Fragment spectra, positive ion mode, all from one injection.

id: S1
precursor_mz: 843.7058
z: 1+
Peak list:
81.0707; 318 [C6H9+]
90.9773; 339
95.0862; 289 [C7H11+]
97.0066; 380
109.1019; 195 [C8H13+]
121.1017; 251 [C9H13+]
226.9522; 241
295.2249; 984 [C16H32NaO3+]
311.2594; 369 [C19H35O3+]
549.4899; 447 [C35H65O4+]
571.4713; 647 [C35H64NaO4+]
587.4650; 1759 [C35H64NaO5+]
589.4808; 1349 [C35H66NaO5+]
843.7061; 10000 [precursor]
Best ion formula, uncertain: C51H96NaO7+. RT 967 s. CE 27.5.

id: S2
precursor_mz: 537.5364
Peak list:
97.0071; 375
167.0557; 267
281.2956; 3303 [C18H37N2+]
282.2796; 10000 [C18H36NO+]
299.0618; 381
299.3062; 3142 [C18H39N2O+]
300.0629; 433
Likely N-[2-(hexadecanoylamino)ethyl]hexadecanamide, CCCCCCCCCCCCCCCC(=O)NCCNC(=O)CCCCCCCCCCCCCCC or a close isomer (C34H68N2O2, [M+H]+). Class: Fatty Acyls. Estimated probability 0.73. RT 964 s. CE 27.5.
Structure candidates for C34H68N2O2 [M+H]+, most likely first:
- 73% N-[2-(hexadecanoylamino)ethyl]hexadecanamide, CCCCCCCCCCCCCCCC(=O)NCCNC(=O)CCCCCCCCCCCCCCC
- 4% 2-hexyl-N-[2-(2-hexyldecanoylamino)ethyl]decanamide, CCCCCCCCC(CCCCCC)C(=O)NCCNC(=O)C(CCCCCC)CCCCCCCC
- 23% not listed

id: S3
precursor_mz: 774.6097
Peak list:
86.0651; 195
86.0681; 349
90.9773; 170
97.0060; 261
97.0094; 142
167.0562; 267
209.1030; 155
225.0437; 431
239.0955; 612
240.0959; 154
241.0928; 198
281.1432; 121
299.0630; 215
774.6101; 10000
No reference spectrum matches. Formula: undetermined. RT 963 s. CE 27.5.

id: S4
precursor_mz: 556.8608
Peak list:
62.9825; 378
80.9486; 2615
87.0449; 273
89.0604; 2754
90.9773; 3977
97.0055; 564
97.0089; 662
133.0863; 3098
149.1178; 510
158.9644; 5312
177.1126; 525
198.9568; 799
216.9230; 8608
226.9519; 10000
Likely inorganic or metal-containing ion. Estimated probability 0.80. RT 966 s. CE 27.5.

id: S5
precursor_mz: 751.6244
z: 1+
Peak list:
57.0708; 10000 [C4H9+]
253.1229; 1420 [C17H17O2+]
257.0813; 1652 [C15H13O4+]
295.1336; 1505 [C19H19O3+]
309.1854; 6226 [C21H25O2+]
313.1438; 1833 [C19H21O4+]
351.1960; 1696 [C23H27O3+]
365.2481; 6782 [C25H33O2+]
369.2066; 2727 [C23H29O4+]
425.2693; 1677 [C27H37O4+]
481.3327; 1501 [C31H45O4+]
621.4890; 2817 [C41H65O4+]
677.5515; 3406 [C45H73O4+ (C4H10O lost)]
733.6146; 2174 [C49H81O4+ (H2O lost)]
Best ion formula, uncertain: C49H83O5+. Estimated probability 0.81. RT 963 s. CE 27.5.

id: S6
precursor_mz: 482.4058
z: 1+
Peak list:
57.0708; 765 [C4H9+]
82.9456; 418
87.0446; 663 [C4H7O2+]
89.0604; 10000
90.9772; 470
97.0066; 2067
107.0707; 517 [C4H11O3+]
133.0863; 9775
149.1176; 1627 [C7H17O3+]
177.1127; 2556
227.2012; 340
239.1493; 632 [C10H23O6+]
283.1759; 3591 [C12H27O7+]
346.0357; 343
Likely formula C25H52O7 ([M+NH4]+, ion C25H56NO7+). Class: Organooxygen compounds. Estimated probability 0.89. RT 961 s. CE 27.5.
Structure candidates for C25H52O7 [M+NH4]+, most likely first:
- 27% CCCCCCCCCCCCCOCCOCCOCCOCCOCCOCCO
- 8% CCCCCCCCCCCC(C)OCCOCCOCCOCCOCCOCCO (in silico)
- 65% not listed

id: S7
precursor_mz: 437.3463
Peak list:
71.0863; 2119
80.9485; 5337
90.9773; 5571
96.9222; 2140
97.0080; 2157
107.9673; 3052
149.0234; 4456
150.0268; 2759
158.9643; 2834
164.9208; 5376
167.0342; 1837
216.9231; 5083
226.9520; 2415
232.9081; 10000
Composition C26H46NO4+; not identified further. What was isolated is the M+1 isotope of that ion. RT 965 s. CE 27.5.

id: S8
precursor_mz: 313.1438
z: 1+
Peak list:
57.0708; 368
59.0500; 384
91.0549; 10000 [C7H7+]
149.0236; 2886 [C8H5O3+]
159.0209; 905
191.0706; 541 [C11H11O3+]
209.0813; 638 [C11H13O4+]
215.0836; 648
275.1409; 332
Likely Benzyl butyl phthalate, CCCCOC(=O)c1ccccc1C(=O)OCc1ccccc1 or a close isomer (C19H20O4, [M+H]+). Class: Benzene and substituted derivatives. Estimated probability 0.83. RT 966 s. CE 27.5.
Structure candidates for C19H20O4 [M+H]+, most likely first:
- 83% Benzyl butyl phthalate, CCCCOC(=O)c1ccccc1C(=O)OCc1ccccc1
- 17% not listed

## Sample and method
Species: Homo sapiens
Acquired on: Thermo Q Exactive Orbitrap
Preparation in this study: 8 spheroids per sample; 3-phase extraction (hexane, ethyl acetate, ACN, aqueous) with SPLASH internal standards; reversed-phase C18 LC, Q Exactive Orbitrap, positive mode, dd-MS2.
This injection: treatment: adipogenic differentiation cocktail; strain: TERT-hWA; extract: hexane phase; material: Adipocyte spheroids; method: hexane phase; reversed phase C18; positive mode; time: day 6
Dataset: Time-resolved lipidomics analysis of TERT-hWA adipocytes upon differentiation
